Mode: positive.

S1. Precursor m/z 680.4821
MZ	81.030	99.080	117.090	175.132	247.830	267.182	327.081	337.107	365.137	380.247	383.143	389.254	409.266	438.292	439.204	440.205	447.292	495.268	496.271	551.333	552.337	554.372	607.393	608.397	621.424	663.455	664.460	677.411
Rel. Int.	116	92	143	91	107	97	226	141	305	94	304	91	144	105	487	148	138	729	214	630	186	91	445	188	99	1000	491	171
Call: Best ion formula, uncertain: C42H67NO4P+. A better scan would help confirm this. Observed at 619 s.

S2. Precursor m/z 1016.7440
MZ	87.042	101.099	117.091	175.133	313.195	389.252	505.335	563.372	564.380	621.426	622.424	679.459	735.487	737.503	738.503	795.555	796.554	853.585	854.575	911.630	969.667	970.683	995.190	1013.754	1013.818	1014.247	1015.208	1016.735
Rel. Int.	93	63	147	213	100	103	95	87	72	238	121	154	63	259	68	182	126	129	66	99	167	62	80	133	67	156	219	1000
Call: Low-mass fragments fit 117.091 C6H13O2+. Observed at 623 s.

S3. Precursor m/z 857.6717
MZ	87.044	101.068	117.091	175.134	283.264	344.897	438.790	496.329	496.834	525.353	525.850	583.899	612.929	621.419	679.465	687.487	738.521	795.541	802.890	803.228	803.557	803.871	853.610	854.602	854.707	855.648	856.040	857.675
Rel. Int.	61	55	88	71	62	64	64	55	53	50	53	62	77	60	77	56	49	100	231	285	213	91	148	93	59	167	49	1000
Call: Low-mass fragments fit 117.091 C6H13O2+, 87.044 C4H7O2+. Observed at 624 s.

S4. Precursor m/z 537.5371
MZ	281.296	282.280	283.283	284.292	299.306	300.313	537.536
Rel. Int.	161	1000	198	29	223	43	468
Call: Best ion formula, uncertain: C34H69N2O2+. A better scan would help confirm this. Observed at 628 s.

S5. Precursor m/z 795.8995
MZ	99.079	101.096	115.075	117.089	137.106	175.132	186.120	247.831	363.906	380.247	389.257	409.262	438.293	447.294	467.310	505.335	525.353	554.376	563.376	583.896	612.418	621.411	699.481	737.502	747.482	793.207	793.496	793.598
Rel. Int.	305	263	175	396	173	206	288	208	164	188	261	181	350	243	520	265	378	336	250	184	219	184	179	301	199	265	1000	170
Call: Low-mass fragments fit 137.106 C8H13N2+, 115.075 C6H11O2+, 101.096 C6H13O+. Observed at 625 s.

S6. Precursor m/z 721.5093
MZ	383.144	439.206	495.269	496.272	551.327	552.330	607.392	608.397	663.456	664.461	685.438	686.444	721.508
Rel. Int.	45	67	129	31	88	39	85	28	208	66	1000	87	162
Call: Best ion formula, uncertain: C44H70N2O4P+. This ion alone may not settle the call. Some main peaks are unassigned, so the spectrum may be mixed. Observed at 619 s.

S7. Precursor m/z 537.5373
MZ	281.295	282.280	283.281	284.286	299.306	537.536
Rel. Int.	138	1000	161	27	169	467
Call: Best ion formula, uncertain: C34H69N2O2+. A better scan would help confirm this. Observed at 627 s.

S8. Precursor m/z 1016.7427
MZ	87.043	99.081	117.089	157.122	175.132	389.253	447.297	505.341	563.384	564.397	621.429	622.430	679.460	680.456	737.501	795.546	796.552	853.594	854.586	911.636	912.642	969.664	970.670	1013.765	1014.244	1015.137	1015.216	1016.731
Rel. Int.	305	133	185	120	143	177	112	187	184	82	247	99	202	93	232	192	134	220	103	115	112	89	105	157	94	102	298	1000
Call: Low-mass fragments fit 157.122 C9H17O2+, 99.081 C6H11O+, 87.043 C4H7O2+. Observed at 622 s.

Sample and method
Sample origin: Homo sapiens
Acquired on: maXis
Preparation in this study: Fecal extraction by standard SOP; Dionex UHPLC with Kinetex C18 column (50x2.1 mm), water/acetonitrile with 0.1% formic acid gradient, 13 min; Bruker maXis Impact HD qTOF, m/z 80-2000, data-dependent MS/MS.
Material: feces
Title: Danone fermentation study
